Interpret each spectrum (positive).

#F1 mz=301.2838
240.231 : 1.00 C15H30NO+ loss of C2H7NO
301.284 : 0.68 C17H37N2O2+ (precursor)
241.234 : 0.17
-> [M+H]+ of C17H36N2O2; probably lauramidopropyl dimethylamine oxide, CCCCCCCCCCCC(=O)NCCC[N+](C)(C)[O-] or a near isomer. Likely class: Fatty Acyls. (p = 0.76). Elutes at 4.8 min.
Chance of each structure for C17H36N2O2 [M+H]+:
- lauramidopropyl dimethylamine oxide, CCCCCCCCCCCC(=O)NCCC[N+](C)(C)[O-], p=76%
- something else, p=24%

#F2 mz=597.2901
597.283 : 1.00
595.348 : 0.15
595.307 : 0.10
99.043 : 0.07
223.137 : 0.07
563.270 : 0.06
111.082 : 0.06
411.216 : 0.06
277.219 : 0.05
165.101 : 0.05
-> Ion formula probably C28H46NaO12+. This ion alone may not settle the call. Elutes at 5.0 min.

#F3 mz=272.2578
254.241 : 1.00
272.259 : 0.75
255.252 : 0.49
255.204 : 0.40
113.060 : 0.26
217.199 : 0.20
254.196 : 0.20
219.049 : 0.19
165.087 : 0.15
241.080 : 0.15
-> Ion formula probably C16H34NO2+. Much of the strong signal is not assigned to this ion. Elutes at 4.8 min.

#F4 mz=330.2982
294.278 : 1.00 C19H36NO+ loss of 2 H2O
312.285 : 0.28
295.273 : 0.14
264.275 : 0.11
211.205 : 0.11 C14H27O+
265.277 : 0.10
292.262 : 0.08
313.282 : 0.07
277.250 : 0.06
295.219 : 0.05
-> Ion formula probably C19H40NO3+. (p = 0.57). Elutes at 5.2 min.

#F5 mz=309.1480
309.147 : 1.00 C20H21O3+ (precursor)
162.067 : 0.19 C10H10O2+•
235.075 : 0.16 C16H11O2+ loss of C4H10O
161.058 : 0.09
267.103 : 0.07 C17H15O3+ loss of C3H6
163.072 : 0.07
249.128 : 0.06 C18H17O+ loss of C2H4O2
255.098 : 0.06
207.079 : 0.06
277.123 : 0.05 C19H17O2+ loss of CH4O
-> Ion formula probably C20H21O3+. This scan alone may not settle the call. (p = 0.80). Elutes at 4.9 min.

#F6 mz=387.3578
268.263 : 1.00 C17H34NO+
387.358 : 0.74 C22H47N2O3+ (precursor)
267.122 : 0.33
113.058 : 0.28
119.048 : 0.23 C8H7O+
249.109 : 0.20
269.268 : 0.19
105.070 : 0.07 C8H9+
131.072 : 0.06
151.108 : 0.06 C5H15N2O3+
-> Tentatively CCCCCCCCCCCCCC(=O)NCCC[N+](C)(C)CC(O)CO or a related isomer (C22H47N2O3, [M]+). (p = 0.68). Elutes at 5.1 min.
Chance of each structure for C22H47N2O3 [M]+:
- CCCCCCCCCCCCCC(=O)NCCC[N+](C)(C)CC(O)CO, p=68%
- something else, p=32%

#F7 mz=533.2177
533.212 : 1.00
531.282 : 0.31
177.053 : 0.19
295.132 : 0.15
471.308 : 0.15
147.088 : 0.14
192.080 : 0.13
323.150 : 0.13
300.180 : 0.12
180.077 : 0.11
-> No confident formula. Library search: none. Elutes at 5.2 min.

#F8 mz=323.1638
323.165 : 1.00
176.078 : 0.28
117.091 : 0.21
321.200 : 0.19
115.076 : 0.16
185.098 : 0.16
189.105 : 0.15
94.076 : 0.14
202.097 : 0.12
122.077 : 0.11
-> Ion formula C21H23O3+; adduct and structure open. This scan alone may not settle the call. Much of the strong signal is not assigned to this ion. Elutes at 5.3 min.

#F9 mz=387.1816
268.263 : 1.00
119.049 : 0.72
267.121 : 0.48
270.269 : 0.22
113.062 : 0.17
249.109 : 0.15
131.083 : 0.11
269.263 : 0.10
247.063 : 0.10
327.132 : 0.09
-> Ion formula probably C22H27O6+. This scan alone may not settle the call. Elutes at 5.1 min.

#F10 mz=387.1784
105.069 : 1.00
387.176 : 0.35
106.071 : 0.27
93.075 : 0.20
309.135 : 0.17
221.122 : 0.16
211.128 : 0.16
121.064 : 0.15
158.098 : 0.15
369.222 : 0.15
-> Ion formula C22H27O6+; adduct and structure open. This scan alone may not settle the call. Much of the strong signal is not assigned to this ion. Elutes at 4.8 min.

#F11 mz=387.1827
105.070 : 1.00 C8H9+
387.181 : 0.36 C22H27O6+ (precursor)
121.063 : 0.17 C8H9O+
106.077 : 0.12 C8H10+•
111.044 : 0.11 C6H7O2+
232.072 : 0.10 C13H12O4+•
313.163 : 0.09
127.043 : 0.08
182.130 : 0.08
149.061 : 0.08
-> Ion C22H27O6+, likely [M+H]+ of C22H26O6; structure open. This scan alone may not settle the call. (p = 0.77). Elutes at 4.8 min.
Chance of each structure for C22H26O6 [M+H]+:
- Cc1ccc(C2OC3COC(c4ccc(C)cc4)OC3C(C(O)CO)O2)cc1, p=42%
- Cc1ccccc1C1OC2COC(c3ccccc3C)OC2C(C(O)CO)O1, p=6%
- Cc1ccc(C2OCC(C3OC(c4ccc(C)cc4)OC3C(O)CO)O2)cc1, p=3%
- Cc1ccc(C2OCC(C(O)C(O)C3COC(c4ccc(C)cc4)O3)O2)cc1, p=3%
- something else, p=46%

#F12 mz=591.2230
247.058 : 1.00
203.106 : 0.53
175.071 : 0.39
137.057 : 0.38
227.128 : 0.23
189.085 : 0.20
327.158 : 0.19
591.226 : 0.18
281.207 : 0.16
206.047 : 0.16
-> No confident formula. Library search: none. Elutes at 5.3 min.

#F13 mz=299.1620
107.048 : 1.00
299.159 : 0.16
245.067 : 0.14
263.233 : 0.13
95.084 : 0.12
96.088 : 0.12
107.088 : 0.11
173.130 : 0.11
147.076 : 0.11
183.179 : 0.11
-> Ion formula C19H23O3+; adduct and structure open. This scan alone may not settle the call. Elutes at 5.1 min.

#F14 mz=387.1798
105.070 : 1.00 C8H9+
121.065 : 0.20 C8H9O+
106.073 : 0.13
387.180 : 0.08 C22H27O6+ (precursor)
267.120 : 0.04
119.051 : 0.03
-> Ion C22H27O6+, likely [M+H]+ of C22H26O6; structure open. This scan alone may not settle the call. (p = 0.77). Elutes at 4.8 min.
Chance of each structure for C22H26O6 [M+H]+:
- Cc1ccc(C2OC3COC(c4ccc(C)cc4)OC3C(C(O)CO)O2)cc1, p=42%
- Cc1ccccc1C1OC2COC(c3ccccc3C)OC2C(C(O)CO)O1, p=6%
- Cc1ccc(C2OCC(C3OC(c4ccc(C)cc4)OC3C(O)CO)O2)cc1, p=3%
- Cc1ccc(C2OCC(C(O)C(O)C3COC(c4ccc(C)cc4)O3)O2)cc1, p=3%
- something else, p=46%

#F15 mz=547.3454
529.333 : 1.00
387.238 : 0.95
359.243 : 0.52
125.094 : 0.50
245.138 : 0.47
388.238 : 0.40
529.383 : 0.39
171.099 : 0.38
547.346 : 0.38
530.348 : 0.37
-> Ion formula probably C28H51O10+. This scan alone may not settle the call. Much of the strong signal is not assigned to this ion. Elutes at 5.2 min.

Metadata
Species: Homo sapiens
MS platform: maXis
Preparation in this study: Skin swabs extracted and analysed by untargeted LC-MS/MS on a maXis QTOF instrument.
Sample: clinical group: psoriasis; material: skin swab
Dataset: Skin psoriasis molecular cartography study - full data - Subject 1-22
Keywords: Skin, Psoriasis
